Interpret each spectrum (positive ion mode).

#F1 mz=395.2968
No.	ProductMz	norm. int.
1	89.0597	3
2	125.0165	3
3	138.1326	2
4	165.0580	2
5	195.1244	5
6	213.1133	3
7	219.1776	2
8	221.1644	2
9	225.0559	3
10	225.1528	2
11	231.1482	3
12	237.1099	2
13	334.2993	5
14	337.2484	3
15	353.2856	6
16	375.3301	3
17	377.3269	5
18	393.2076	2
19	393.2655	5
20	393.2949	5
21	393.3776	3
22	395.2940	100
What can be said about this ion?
Mass differences fit C2H2O to 353.2856. By mass alone: 89.0597 C4H9O2+. No formula scored well. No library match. RT = 7.0 min

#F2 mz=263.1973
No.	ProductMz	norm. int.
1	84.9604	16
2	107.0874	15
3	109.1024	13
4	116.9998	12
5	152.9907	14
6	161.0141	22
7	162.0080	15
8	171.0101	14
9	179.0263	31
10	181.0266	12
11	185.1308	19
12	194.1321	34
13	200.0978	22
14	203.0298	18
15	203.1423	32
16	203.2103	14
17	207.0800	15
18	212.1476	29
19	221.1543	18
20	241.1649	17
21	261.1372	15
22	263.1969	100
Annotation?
Ion formula C15H28NaO2+; adduct and structure open. Another ion of the same compound would help confirm this. Much of the strong signal is not assigned to this ion. RT = 6.9 min

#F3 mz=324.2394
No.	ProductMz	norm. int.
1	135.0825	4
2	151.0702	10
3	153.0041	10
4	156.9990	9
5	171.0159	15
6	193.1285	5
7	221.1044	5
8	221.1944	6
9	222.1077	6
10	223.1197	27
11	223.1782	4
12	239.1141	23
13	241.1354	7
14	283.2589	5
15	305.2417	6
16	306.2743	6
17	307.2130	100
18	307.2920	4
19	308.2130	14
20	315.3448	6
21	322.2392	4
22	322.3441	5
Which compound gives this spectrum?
Mass differences fit NH3 to 307.2130. Formula candidates: C15H34NO6+, score 0.49. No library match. RT = 6.9 min

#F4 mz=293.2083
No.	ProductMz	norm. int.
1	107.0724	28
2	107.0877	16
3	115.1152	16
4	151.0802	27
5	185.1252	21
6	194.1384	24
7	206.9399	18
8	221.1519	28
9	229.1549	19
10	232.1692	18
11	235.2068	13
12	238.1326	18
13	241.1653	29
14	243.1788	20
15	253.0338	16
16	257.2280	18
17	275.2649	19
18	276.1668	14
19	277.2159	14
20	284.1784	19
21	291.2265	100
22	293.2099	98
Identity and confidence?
Ion formula probably C18H29O3+. A better scan would help confirm this. Much of the strong signal is not assigned to this ion. RT = 6.7 min

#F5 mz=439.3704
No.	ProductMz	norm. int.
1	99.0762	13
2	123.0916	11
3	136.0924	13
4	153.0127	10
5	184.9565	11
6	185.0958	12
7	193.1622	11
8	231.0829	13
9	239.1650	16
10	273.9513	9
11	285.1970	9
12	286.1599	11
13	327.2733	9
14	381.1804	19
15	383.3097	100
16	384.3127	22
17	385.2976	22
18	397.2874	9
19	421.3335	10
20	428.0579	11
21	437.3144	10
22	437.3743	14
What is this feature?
Mass differences fit C4H8 to 383.3097. Formula candidates: C29H47N2O+, score 0.08. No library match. RT = 6.9 min

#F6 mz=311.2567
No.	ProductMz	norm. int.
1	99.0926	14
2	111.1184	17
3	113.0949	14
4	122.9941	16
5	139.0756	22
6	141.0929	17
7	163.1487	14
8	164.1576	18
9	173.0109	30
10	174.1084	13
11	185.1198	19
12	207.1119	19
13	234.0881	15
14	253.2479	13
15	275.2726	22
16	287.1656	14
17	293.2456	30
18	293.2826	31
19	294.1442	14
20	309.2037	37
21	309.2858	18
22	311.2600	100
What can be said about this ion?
Mass differences fit H2O to 293.2456. By mass alone: 141.0929 C8H13O2+, 111.1184 C8H15+, 99.0926 C5H11N2+. No formula scored well. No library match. RT = 6.8 min

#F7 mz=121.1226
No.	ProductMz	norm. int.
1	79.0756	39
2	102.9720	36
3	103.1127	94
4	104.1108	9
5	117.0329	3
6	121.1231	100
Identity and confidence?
Mass differences fit H2O to 103.1127, C3H6 to 79.0756. By mass alone: 103.1127 C6H15O+. No formula scored well. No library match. RT = 6.4 min

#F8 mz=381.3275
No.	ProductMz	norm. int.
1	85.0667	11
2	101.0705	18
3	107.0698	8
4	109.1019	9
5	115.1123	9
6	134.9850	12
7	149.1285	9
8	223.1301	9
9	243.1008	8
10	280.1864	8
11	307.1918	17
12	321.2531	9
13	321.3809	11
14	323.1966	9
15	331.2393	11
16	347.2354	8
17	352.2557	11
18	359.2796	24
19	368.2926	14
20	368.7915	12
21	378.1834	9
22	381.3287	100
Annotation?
By mass alone: 109.1019 C8H13+, 107.0698 C4H11O3+, 101.0705 C4H9N2O+, 85.0667 C5H9O+. No formula scored well. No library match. RT = 6.9 min

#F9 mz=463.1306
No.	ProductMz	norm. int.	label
1	167.0583	26
2	189.0947	9	C9H17O2S+
3	209.0145	10
4	223.0646	100
5	224.0561	9
6	224.0802	11
7	225.0430	45
8	226.0471	15
9	227.0386	12
10	285.0115	18
11	297.0873	31
12	298.0836	10
13	299.0654	72
14	300.0603	22
15	301.0562	14	C16H8F3N2O+ (C7H14O2S lost)
16	355.0787	9
17	371.1061	12
18	372.0911	10
19	461.2777	15
20	461.3214	14
21	461.3571	10
22	461.4031	13
What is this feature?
Ion formula probably C23H22F3N2O3S+. Confidence 0.76. RT = 7.1 min

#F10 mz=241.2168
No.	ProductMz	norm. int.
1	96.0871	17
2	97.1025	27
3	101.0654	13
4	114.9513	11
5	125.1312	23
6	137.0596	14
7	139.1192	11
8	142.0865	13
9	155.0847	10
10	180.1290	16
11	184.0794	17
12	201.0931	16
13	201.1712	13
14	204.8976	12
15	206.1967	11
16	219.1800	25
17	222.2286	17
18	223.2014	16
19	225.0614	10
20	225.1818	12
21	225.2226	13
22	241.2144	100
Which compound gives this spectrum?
Ion formula probably C15H29O2+. Much of the strong signal is not assigned to this ion. RT = 6.4 min

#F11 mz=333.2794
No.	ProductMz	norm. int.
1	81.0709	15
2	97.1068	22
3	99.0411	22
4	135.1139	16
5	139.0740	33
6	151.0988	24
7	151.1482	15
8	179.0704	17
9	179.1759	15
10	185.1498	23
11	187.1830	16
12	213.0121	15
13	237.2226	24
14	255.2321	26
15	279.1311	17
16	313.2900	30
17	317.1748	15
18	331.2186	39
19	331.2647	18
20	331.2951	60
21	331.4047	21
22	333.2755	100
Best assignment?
Mass differences fit C6H6 to 255.2321. By mass alone: 81.0709 C6H9+. No formula scored well. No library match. RT = 6.7 min

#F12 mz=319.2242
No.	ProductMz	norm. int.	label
1	83.0852	6	C6H11+
2	101.0897	3
3	107.0766	7
4	115.0742	5	C6H11O2+
5	116.0833	7
6	116.9909	2
7	139.1084	7	C7H16NaO+ (C11H16O2 lost)
8	150.1401	5
9	163.0718	4	C8H12NaO2+ (C10H20O lost)
10	199.1716	6	C12H23O2+ (C6H9NaO lost)
11	220.0945	7
12	238.1668	7
13	240.2423	3
14	243.2361	7
15	257.2620	4
16	265.2707	7
17	275.1650	7	C15H24NaO3+ (C3H8 lost)
18	277.1290	4
19	284.2718	3
20	317.2058	4
21	317.2481	5
22	319.2272	100	C18H32NaO3+ precursor
Which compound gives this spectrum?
Ion formula probably C18H32NaO3+. Another ion of the same compound would help confirm this. Confidence 0.83. RT = 6.9 min

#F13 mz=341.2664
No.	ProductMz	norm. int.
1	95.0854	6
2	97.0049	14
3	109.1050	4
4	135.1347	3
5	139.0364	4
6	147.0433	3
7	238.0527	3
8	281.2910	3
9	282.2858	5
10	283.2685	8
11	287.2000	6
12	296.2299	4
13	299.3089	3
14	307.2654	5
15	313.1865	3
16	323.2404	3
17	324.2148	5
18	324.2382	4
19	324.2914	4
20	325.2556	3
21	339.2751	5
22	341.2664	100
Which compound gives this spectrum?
Ion formula probably C18H38NaO4+. Another ion of the same compound would help confirm this. RT = 6.8 min

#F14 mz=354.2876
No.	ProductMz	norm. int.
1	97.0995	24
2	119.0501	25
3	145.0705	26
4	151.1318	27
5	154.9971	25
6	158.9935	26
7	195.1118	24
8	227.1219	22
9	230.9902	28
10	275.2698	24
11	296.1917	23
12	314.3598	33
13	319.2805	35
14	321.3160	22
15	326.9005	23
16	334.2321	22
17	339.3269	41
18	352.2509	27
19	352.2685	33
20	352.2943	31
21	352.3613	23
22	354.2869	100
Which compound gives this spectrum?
By mass alone: 97.0995 C7H13+. No formula scored well. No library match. RT = 6.8 min

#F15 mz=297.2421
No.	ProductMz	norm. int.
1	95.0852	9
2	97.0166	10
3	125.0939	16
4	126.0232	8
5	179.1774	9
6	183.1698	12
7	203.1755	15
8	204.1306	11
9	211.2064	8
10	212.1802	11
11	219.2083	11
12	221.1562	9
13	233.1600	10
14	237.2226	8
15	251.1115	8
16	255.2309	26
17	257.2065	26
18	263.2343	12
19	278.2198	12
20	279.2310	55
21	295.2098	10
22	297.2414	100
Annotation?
Ion formula probably C18H33O3+. RT = 7.0 min

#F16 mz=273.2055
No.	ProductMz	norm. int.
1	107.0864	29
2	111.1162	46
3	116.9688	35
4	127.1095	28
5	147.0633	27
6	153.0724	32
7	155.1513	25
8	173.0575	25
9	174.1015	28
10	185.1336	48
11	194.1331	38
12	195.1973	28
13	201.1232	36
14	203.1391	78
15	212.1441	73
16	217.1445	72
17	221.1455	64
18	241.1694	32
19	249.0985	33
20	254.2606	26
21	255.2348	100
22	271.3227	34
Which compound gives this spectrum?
Mass differences fit C4H8 to 217.1445. By mass alone: 111.1162 C8H15+. No formula scored well. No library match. RT = 6.5 min

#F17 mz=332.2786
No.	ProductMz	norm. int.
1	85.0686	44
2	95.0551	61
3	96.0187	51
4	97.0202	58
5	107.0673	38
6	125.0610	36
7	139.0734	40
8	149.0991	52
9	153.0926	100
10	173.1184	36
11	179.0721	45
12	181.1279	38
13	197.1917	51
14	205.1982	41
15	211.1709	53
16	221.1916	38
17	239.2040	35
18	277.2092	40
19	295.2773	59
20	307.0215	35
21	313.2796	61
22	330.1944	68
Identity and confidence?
Ion formula probably C18H38NO4+. Another ion of the same compound would help confirm this. Much of the strong signal is not assigned to this ion. RT = 6.5 min

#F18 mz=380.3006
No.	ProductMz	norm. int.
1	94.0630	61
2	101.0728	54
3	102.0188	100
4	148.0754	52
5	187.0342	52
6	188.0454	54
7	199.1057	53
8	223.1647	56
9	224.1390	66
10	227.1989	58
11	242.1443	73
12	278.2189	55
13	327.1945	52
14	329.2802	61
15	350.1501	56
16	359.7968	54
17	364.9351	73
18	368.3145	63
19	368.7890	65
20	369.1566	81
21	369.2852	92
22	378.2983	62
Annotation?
By mass alone: 102.0188 C3H4NO3+, 101.0728 C4H9N2O+. No formula scored well. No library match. RT = 7.0 min

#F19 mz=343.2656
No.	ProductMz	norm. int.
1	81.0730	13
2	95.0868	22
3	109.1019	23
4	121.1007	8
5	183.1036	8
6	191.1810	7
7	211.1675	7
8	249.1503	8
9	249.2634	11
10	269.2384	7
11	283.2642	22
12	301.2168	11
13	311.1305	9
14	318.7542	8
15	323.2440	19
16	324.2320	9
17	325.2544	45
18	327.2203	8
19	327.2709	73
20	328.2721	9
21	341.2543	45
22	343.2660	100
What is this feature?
Mass differences fit H2O to 325.2544, C3H6 to 301.2168. By mass alone: 109.1019 C8H13+, 95.0868 C7H11+. No formula scored well. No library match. RT = 6.4 min

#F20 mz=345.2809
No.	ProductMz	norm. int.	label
1	95.0150	26
2	97.0991	6
3	101.0396	6	C8H5+
4	102.0728	5
5	113.0290	8
6	139.1480	6	C10H19+
7	143.0938	6
8	160.0919	7
9	189.0933	7	C12H13O2+ (C11H24 lost)
10	216.1514	9
11	219.2103	6	C16H27+ (C7H10O2 lost)
12	249.2531	5
13	249.2698	7
14	253.2906	8
15	283.2674	12
16	297.2293	7
17	305.2460	5	C20H33O2+ (C3H4 lost)
18	309.2765	5
19	327.2708	100	C23H35O+ (H2O lost)
20	328.2766	9
21	329.2967	17
22	343.2657	29
Identity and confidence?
Ion formula probably C23H37O2+. Confidence 0.66. RT = 6.6 min.
Candidates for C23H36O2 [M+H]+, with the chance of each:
  Dimepregnen, CC(=O)C1C(C)CC2C3CC(C)C4=CC(O)CCC4(C)C3CCC21C 31%
  C=CC1(O)CCC2(C)C(CCC3C2CCC2(C)C(C(C)=O)CCC32)C1 4%
  something else 65%

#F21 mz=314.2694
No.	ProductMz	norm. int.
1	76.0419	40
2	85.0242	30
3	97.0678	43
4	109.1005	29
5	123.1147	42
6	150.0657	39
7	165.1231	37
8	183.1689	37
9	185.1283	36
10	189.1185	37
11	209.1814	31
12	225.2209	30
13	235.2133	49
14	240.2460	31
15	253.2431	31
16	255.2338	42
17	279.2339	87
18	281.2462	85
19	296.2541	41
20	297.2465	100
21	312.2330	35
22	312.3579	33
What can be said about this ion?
Ion formula probably C18H36NO3+. Much of the strong signal is not assigned to this ion. RT = 6.9 min

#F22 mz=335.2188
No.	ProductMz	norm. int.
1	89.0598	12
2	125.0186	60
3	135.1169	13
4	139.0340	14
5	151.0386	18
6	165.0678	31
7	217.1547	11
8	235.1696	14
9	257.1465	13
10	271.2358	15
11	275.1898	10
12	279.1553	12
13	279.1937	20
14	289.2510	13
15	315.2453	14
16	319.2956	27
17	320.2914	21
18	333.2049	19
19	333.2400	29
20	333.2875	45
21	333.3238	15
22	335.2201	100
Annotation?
Mass differences fit C4H8 to 279.1553. By mass alone: 89.0598 C4H9O2+. No formula scored well. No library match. RT = 6.8 min

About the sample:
MS platform: maXis
Sample: run type: blank; method: C18 reverse phase, ESI positive, maXis
Data set: Shiseido skin samples
Keywords: skin, beauty products
